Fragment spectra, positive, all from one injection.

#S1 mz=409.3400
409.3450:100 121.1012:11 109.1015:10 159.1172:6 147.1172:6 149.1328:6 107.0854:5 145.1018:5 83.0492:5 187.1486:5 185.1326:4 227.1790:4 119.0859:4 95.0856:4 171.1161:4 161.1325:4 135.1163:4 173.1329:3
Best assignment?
Fragments with one fitting formula: 173.1329 C13H17+, 171.1161 C13H15+, 161.1325 C12H17+, 159.1172 C12H15+, 149.1328 C11H17+, 147.1172 C11H15+, 145.1018 C11H13+, 135.1163 C10H15+, 121.1012 C9H13+, 119.0859 C9H11+, 109.1015 C8H13+, 107.0854 C8H11+, 95.0856 C7H11+, 83.0492 C5H7O+. Ranked ion formulas (unconfirmed): C24H45N2O3+ 0.21. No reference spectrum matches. RT = 5.2 min

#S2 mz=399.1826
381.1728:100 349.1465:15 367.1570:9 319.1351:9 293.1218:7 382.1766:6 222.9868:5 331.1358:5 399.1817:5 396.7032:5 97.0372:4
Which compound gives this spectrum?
Mass differences fit H2O to 381.1728. Ranked ion formulas (unconfirmed): C20H31O6S+ 0.81. If right, neutral C20H30O6S, [M+H]+. Assuming C20H31O6S+: main product ions: 381.1728 C20H29O5S+, 367.1570 C19H27O5S+, 349.1465 C19H25O4S+, 331.1358 C19H23O3S+, 319.1351 C18H23O3S+, 293.1218 C16H21O3S+. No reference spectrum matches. RT = 5.8 min

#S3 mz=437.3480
437.3487:100[C24H45N4O3+ (precursor)] 158.0924:41[C6H12N3O2+] 70.0653:34[C4H8N+] 175.1190:25[C6H15N4O2+] 95.0854:10[C7H11+] 116.0706:9[C5H10NO2+] 112.0870:7[C5H10N3+] 81.0700:6[C6H9+] 259.0273:5 288.2698:4[C20H34N+ (C4H11N3O3 lost)] 58.9064:4 52.0179:3[C3H2N+] 51.0326:3
Which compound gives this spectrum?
Probably FA 18:2 amide of arginine, C24H44N4O3, as [M+H]+. Estimated probability 0.77. RT = 5.9 min

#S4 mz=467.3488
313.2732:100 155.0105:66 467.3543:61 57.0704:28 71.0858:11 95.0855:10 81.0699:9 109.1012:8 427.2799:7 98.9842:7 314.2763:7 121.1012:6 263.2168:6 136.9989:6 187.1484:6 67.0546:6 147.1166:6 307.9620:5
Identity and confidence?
Fragments with one fitting formula: 147.1166 C11H15+, 121.1012 C9H13+, 109.1012 C8H13+, 95.0855 C7H11+, 81.0699 C6H9+, 71.0858 C5H11+, 67.0546 C5H7+, 57.0704 C4H9+. Ranked ion formulas (unconfirmed): C24H52O6P+ 0.45; C29H48NaO3+ 0.17. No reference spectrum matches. RT = 6.4 min

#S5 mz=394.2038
335.1668:100[C20H20FN4+ (C2H5NO lost)] 353.1774:66[C20H22FN4O+ (C2H3N lost)] 333.1496:12[C20H18FN4+ (C2H7NO lost)] 336.1698:10 354.1812:8 331.1358:7[C20H16FN4+ (C2H9NO lost)] 155.0104:2 287.0592:2 255.0679:2 91.9122:2 329.1135:2 283.1159:2 74.9008:1 103.0213:1 251.0722:1
What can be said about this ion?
Tentative composition C22H25FN5O+. Another ion of the same compound would help confirm this. Estimated probability 0.82. RT = 6.6 min

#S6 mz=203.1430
111.9684:100 147.1168:93[C11H15+ (C3H4O lost)] 203.1441:67[C14H19O+ (precursor)] 95.0855:66[C7H11+ (C7H8O lost)] 133.1010:65[C10H13+ (C4H6O lost)] 119.0856:59[C9H11+ (C5H8O lost)] 129.9791:58 175.1480:45[C13H19+ (CO lost)] 105.0699:43[C8H9+ (C6H10O lost)] 109.1012:43[C8H13+ (C6H6O lost)] 107.0853:24[C8H11+ (C6H8O lost)] 161.1326:21[C12H17+ (C2H2O lost)] 81.0698:19[C6H9+ (C8H10O lost)] 159.1164:16[C12H15+ (C2H4O lost)] 145.1018:16[C11H13+ (C3H6O lost)] 112.9668:13 143.0857:12[C11H11+ (C3H8O lost)] 157.1019:11[C12H13+ (C2H6O lost)]
Annotation?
Composition C14H19O+; not identified further. Estimated probability 1.00. RT = 6.9 min

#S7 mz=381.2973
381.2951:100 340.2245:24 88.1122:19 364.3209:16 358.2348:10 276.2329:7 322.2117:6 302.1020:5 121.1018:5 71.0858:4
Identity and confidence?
Fragments with one fitting formula: 121.1018 C9H13+, 88.1122 C5H14N+, 71.0858 C5H11+. Formula: undetermined. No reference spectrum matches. RT = 6.9 min

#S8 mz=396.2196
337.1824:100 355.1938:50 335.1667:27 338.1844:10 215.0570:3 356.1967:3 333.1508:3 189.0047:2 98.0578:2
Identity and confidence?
Ranked ion formulas (unconfirmed): C21H34NO4S+ 0.83. If right, neutral C21H33NO4S, [M+H]+. Assuming C21H34NO4S+: fragments: 355.1938 C19H31O4S+, 337.1824 C19H29O3S+, 335.1667 C19H27O3S+. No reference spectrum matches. RT = 7.0 min

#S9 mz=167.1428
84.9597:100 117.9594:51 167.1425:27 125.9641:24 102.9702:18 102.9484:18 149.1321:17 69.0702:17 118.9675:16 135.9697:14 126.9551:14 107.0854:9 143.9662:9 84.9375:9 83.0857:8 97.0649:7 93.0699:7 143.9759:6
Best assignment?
Composition C11H19O+; not identified further. Some main peaks are unassigned, so the spectrum may be mixed. RT = 7.7 min

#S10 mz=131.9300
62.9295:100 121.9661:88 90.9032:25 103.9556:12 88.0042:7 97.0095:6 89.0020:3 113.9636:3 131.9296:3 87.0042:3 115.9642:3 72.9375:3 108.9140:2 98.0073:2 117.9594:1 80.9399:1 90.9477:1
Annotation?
Reads as inorganic or metal-containing ion. Estimated probability 0.80. RT = 8.0 min

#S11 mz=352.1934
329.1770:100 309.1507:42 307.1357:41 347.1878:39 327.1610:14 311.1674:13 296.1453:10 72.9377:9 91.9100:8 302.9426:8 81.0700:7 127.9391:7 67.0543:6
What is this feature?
Mass differences fit C2H7N to 307.1357. Fragments with one fitting formula: 81.0700 C6H9+, 67.0543 C5H7+. Formula: undetermined. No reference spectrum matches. RT = 8.2 min

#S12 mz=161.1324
161.1327:100[C12H17+ (precursor)] 119.0856:72[C9H11+ (C3H6 lost)] 111.9683:41 105.0701:39[C8H9+ (C4H8 lost)] 133.1011:25[C10H13+ (C2H4 lost)] 129.9792:14 70.9421:6 123.9649:6 119.9574:6 137.9795:4 88.9522:4 69.0703:4[C5H9+ (C7H8 lost)] 94.0987:3 57.0540:3
Identity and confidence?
Composition C12H17+; not identified further. A better scan would help confirm this. Estimated probability 0.98. RT = 8.3 min

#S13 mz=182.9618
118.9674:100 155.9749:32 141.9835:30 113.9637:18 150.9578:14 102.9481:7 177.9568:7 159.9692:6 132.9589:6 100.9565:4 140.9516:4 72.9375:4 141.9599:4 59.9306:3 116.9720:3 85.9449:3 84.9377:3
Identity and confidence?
Reads as inorganic or metal-containing ion. Estimated probability 0.80. RT = 8.4 min

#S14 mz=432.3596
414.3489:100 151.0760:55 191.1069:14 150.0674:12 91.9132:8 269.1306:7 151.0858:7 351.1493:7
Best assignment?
Mass differences fit H2O to 414.3489. Ranked ion formulas (unconfirmed): C26H46N3O2+ 0.50. If right, neutral C26H45N3O2, [M+H]+. Assuming C26H46N3O2+: fragments: 414.3489 C26H44N3O+, 191.1069 C12H15O2+, 151.0858 C8H11N2O+, 151.0760 C9H11O2+. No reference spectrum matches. RT = 8.5 min

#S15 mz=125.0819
125.0821:100[C5H9N4+ (precursor)] 83.0605:16[C4H7N2+ (CH2N2 lost)] 84.0445:12 84.0557:9[C3H6N3+ (C2H3N lost)] 107.0603:7 116.9718:5 69.0450:2[C3H5N2+ (C2H4N2 lost)] 84.0634:2 74.9378:1 64.9276:1 115.9639:1 57.9353:1 97.0761:1 84.0807:1
Identity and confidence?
Tentative composition C5H9N4+. Estimated probability 0.88. RT = 11.8 min

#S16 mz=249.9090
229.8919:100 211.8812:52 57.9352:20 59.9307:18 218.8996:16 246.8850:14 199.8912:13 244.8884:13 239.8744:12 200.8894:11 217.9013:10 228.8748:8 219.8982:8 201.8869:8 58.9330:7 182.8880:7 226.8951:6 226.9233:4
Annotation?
Reads as inorganic or metal-containing ion. Estimated probability 0.65. RT = 11.9 min

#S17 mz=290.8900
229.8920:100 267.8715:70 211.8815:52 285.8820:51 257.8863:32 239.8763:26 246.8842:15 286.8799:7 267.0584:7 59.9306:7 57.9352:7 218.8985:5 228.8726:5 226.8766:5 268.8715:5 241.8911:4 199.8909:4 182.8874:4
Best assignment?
Reads as inorganic or metal-containing ion. Estimated probability 0.80. RT = 11.9 min

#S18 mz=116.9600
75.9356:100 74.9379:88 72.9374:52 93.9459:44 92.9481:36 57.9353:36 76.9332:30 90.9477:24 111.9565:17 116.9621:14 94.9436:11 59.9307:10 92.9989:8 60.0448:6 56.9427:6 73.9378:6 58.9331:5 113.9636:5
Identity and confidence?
Reads as inorganic or metal-containing ion. Estimated probability 0.80. RT = 11.9 min

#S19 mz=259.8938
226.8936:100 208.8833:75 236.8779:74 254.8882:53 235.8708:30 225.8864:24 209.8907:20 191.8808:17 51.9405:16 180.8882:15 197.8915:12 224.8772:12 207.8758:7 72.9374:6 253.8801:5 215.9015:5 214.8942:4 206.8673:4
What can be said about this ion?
Reads as inorganic or metal-containing ion. Estimated probability 0.80. RT = 11.9 min

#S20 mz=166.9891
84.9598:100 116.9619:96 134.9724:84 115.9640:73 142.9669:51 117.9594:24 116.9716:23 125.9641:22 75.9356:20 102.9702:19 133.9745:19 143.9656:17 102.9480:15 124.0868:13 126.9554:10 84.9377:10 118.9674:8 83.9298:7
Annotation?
Reads as inorganic or metal-containing ion. Estimated probability 0.80. RT = 11.9 min

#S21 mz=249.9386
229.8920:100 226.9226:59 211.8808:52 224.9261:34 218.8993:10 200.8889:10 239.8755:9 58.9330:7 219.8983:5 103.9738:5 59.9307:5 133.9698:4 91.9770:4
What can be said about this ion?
Reads as inorganic or metal-containing ion. Estimated probability 0.65. RT = 12.0 min

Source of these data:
Organism or sample type: Mus musculus
Instrument: Q Exactive
Sample: latitude and longitude as deposited: 40.10 N, 107.25 W; time: day -1; material: feces; setting: chronic disruption of rhythms; method: C18 reverse phase, positive mode, Q Exactive; strain: C57BL/6N; social defeat: SD; treatment: heat-killed Mycobacterium vaccae immunization (vs vehicle)
Study: ONR Primary - Stool
MassIVE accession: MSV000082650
